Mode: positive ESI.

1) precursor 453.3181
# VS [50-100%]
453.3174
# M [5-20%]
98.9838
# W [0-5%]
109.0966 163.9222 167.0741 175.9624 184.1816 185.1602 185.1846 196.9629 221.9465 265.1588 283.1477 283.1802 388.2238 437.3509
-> Ion formula probably C26H45O6+. This scan alone may not settle the call. Retention 8.0 min.

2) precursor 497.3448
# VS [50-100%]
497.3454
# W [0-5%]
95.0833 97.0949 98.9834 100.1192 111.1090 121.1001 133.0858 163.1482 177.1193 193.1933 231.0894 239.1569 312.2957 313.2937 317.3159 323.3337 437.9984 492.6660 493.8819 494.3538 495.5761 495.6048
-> Ion formula probably C28H49O7+. This scan alone may not settle the call. Retention 8.0 min.

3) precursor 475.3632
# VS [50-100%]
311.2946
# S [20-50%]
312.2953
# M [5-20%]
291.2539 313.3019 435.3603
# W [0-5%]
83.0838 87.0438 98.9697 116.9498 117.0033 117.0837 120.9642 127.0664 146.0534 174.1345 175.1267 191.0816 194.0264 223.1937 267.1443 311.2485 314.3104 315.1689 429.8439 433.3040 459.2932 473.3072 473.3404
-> Ion formula probably C26H51O7+. This scan alone may not settle the call. Confidence 0.89. Retention 8.1 min.
Fragment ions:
- m/z 311.2946 C20H39O2+
- m/z 291.2539 C16H35O4+
- m/z 83.0838 C6H11+

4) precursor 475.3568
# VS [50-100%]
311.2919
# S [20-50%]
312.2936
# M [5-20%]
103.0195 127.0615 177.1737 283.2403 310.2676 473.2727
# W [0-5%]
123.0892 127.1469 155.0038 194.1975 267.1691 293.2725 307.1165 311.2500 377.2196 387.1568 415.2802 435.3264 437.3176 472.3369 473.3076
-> Ion formula probably C26H51O7+. This scan alone may not settle the call. Confidence 0.85. Retention 8.1 min.
Fragment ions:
- m/z 311.2919 C20H39O2+
- m/z 127.1469 C9H19+

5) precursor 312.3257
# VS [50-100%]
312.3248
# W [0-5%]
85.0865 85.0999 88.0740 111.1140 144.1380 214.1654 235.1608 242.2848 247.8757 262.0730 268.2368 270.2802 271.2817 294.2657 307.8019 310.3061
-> Ion formula probably C20H42NO+. Confidence 0.79. Retention 8.1 min.
Fragment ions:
- m/z 312.3248 precursor
- m/z 270.2802 C17H36NO+ (loss of C3H6)
- m/z 242.2848 C16H36N+ (loss of C4H6O)
- m/z 144.1380 C8H18NO+
- m/z 88.0740 C4H10NO+
- m/z 85.0999 C6H13+
Ranked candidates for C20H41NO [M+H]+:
- 4-hexadecylmorpholine, CCCCCCCCCCCCCCCCN1CCOCC1, p=0.11
- Icosanamide, CCCCCCCCCCCCCCCCCCCC(N)=O, p=0.05
- N-hexadecyl-2-methylpropanamide, CCCCCCCCCCCCCCCCNC(=O)C(C)C, p=0.04
- not listed, p=0.80

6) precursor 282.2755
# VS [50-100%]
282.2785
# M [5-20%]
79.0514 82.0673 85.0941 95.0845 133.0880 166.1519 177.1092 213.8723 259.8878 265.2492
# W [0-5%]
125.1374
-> Ion formula probably C18H36NO+. This scan alone may not settle the call. Retention 8.1 min.

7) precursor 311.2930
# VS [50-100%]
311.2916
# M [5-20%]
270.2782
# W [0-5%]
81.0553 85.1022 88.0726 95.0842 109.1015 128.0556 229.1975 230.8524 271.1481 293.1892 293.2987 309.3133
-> Ion formula probably C20H39O2+. This scan alone may not settle the call. Retention 8.2 min.

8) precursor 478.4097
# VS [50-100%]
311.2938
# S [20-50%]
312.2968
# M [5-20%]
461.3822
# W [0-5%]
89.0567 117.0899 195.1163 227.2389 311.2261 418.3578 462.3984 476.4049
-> Ion formula C26H56NO6+; adduct and structure open. Some main peaks are unassigned, so the spectrum may be mixed. Retention 8.2 min.

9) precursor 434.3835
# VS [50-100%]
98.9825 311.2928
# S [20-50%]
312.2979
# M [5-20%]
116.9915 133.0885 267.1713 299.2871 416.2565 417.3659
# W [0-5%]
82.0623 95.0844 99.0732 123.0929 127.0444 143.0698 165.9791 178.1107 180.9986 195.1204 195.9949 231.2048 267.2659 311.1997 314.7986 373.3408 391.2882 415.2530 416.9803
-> Ion formula C24H52NO5+; adduct and structure open. Some main peaks are unassigned, so the spectrum may be mixed. Retention 8.2 min.

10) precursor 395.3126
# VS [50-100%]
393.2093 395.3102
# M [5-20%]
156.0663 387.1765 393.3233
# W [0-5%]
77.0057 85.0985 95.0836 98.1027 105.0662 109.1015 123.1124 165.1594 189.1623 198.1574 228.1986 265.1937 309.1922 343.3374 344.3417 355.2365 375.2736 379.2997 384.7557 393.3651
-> Ion formula probably C24H43O4+. This scan alone may not settle the call. Retention 8.2 min.

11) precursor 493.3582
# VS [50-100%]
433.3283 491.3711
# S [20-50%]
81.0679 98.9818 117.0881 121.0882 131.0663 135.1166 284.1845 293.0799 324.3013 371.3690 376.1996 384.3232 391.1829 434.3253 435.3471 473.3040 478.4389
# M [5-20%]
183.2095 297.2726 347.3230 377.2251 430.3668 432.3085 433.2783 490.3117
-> Ion formula probably C26H53O6S+. This scan alone may not settle the call. Retention 8.2 min.

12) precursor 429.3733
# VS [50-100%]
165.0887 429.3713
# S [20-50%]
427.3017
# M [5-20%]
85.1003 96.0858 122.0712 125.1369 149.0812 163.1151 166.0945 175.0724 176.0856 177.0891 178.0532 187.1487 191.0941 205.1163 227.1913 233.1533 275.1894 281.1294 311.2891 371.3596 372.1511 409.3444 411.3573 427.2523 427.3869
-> Ion formula probably C29H49O2+. Retention 8.3 min.

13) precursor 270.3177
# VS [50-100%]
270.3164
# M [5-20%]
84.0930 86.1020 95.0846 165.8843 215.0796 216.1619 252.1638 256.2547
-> Ion formula probably C18H40N+. This scan alone may not settle the call. Retention 8.3 min.

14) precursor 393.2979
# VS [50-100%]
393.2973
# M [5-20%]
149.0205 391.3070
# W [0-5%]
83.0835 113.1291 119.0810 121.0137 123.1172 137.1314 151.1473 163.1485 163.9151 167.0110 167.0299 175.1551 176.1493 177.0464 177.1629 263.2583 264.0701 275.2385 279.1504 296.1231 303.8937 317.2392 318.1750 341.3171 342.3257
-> [M+Na]+ of C22H42O4; best candidate, uncertain: Di(2-ethylhexyl) adipate, CCCCC(CC)COC(=O)CCCCC(=O)OCC(CC)CCCC. Class: Fatty Acyls. This ion alone may not settle the call. Confidence 0.66. Retention 8.3 min.
Fragment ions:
- m/z 393.2973 precursor
- m/z 317.2392 C19H34NaO2+ (loss of C3H8O2)
- m/z 177.1629 C13H21+
- m/z 167.0299 C6H8NaO4+
- m/z 163.1485 C12H19+
- m/z 151.1473 C11H19+
- m/z 137.1314 C10H17+
- m/z 123.1172 C9H15+
- m/z 83.0835 C6H11+

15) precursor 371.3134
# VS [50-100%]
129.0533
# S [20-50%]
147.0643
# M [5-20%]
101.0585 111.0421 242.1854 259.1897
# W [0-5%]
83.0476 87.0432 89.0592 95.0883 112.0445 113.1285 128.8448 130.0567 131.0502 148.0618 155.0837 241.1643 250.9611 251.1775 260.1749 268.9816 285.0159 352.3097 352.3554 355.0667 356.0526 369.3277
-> [M+H]+ of C22H42O4; best candidate, uncertain: Di(2-ethylhexyl) adipate, CCCCC(CC)COC(=O)CCCCC(=O)OCC(CC)CCCC. Class: Fatty Acyls. Confidence 0.70. Retention 8.3 min.
Fragment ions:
- m/z 259.1897 C14H27O4+
- m/z 147.0643 C6H11O4+
- m/z 129.0533 C6H9O3+
- m/z 111.0421 C6H7O2+
- m/z 101.0585 C5H9O2+
Ranked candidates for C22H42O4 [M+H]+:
- Di(2-ethylhexyl) adipate, CCCCC(CC)COC(=O)CCCCC(=O)OCC(CC)CCCC, p=0.70
- bis(2,2,4-trimethylpentyl) hexanedioate, CC(C)CC(C)(C)COC(=O)CCCCC(=O)OCC(C)(C)CC(C)C, p=0.05
- Dioctyl adipate, CCCCCCCCOC(=O)CCCCC(=O)OCCCCCCCC, p=0.04
- not listed, p=0.21

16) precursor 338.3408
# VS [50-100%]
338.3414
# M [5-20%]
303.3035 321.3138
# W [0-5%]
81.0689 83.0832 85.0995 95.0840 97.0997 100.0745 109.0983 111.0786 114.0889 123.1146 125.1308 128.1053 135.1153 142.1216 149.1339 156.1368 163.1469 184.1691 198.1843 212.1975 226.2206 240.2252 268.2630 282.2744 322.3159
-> A weak lead: FA 22:1 amide, C22H43NO, [M+H]+. Confidence 0.56. Retention 8.4 min.
Fragment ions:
- m/z 338.3414 precursor
- m/z 321.3138 C22H41O+ (loss of NH3)
- m/z 303.3035 C22H39+ (loss of H2O + NH3)
- m/z 282.2744 C18H36NO+ (loss of C4H8)
- m/z 268.2630 C17H34NO+ (loss of C5H10)
- m/z 212.1975 C13H26NO+
- m/z 198.1843 C12H24NO+
- m/z 184.1691 C11H22NO+
- m/z 163.1469 C12H19+
- m/z 156.1368 C9H18NO+
- m/z 142.1216 C8H16NO+
- m/z 135.1153 C10H15+
- m/z 128.1053 C7H14NO+
- m/z 125.1308 C9H17+
- m/z 123.1146 C9H15+
- m/z 114.0889 C6H12NO+
- m/z 111.0786 C7H11O+
- m/z 100.0745 C5H10NO+
- m/z 97.0997 C7H13+
- m/z 95.0840 C7H11+
- m/z 85.0995 C6H13+
- m/z 83.0832 C6H11+
- m/z 81.0689 C6H9+

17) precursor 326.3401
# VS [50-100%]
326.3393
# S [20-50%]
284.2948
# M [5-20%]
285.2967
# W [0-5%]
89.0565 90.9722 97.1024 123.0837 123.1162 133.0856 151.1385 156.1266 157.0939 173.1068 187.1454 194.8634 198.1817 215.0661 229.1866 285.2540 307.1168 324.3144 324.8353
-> Ion formula C21H44NO+; adduct and structure open. This scan alone may not settle the call. Confidence 0.94. Retention 8.4 min.
Fragment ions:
- m/z 326.3393 precursor
- m/z 284.2948 C18H38NO+ (loss of C3H6)
- m/z 198.1817 C12H24NO+
- m/z 123.1162 C9H15+
- m/z 97.1024 C7H13+
Ranked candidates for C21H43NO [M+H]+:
- N-propyloctadecanamide, CCCCCCCCCCCCCCCCCC(=O)NCCC, p=0.12
- not listed, p=0.88

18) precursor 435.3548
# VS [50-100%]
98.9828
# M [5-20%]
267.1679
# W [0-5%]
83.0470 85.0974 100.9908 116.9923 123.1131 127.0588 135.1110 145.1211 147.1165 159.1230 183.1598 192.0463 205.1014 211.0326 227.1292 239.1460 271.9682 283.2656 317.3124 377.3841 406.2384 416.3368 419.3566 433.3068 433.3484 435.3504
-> Tentatively Tris(2-ethylhexyl)phosphate, CCCCC(CC)COP(=O)(OCC(CC)CCCC)OCC(CC)CCCC or a related isomer (C24H51O4P, [M+H]+). Class: Organic phosphoric acids and derivatives. This scan alone may not settle the call. Confidence 0.59. Retention 8.4 min.
Fragment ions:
- m/z 267.1679 C12H28O4P+
- m/z 98.9828 H4O4P+
Ranked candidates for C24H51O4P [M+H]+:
- Tris(2-ethylhexyl)phosphate, CCCCC(CC)COP(=O)(OCC(CC)CCCC)OCC(CC)CCCC, p=0.35
- didodecyl hydrogen phosphate, CCCCCCCCCCCCOP(=O)(O)OCCCCCCCCCCCC, p=0.04
- trioctyl phosphate, CCCCCCCCOP(=O)(OCCCCCCCC)OCCCCCCCC, p=0.04
- not listed, p=0.57

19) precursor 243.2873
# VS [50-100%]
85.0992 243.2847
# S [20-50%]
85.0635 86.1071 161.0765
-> Ion formula C16H36N+; adduct and structure open. The selected precursor is its M+1 isotope peak. Confidence 0.96. Retention 8.5 min.

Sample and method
Source: Homo sapiens
MS platform: maXis impact HD
Extract: 90% ethanol-water
Material: stool (fecal swab)
Method: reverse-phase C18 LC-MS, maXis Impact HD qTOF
Data set: American Gut Phase 1 - Metabolomics
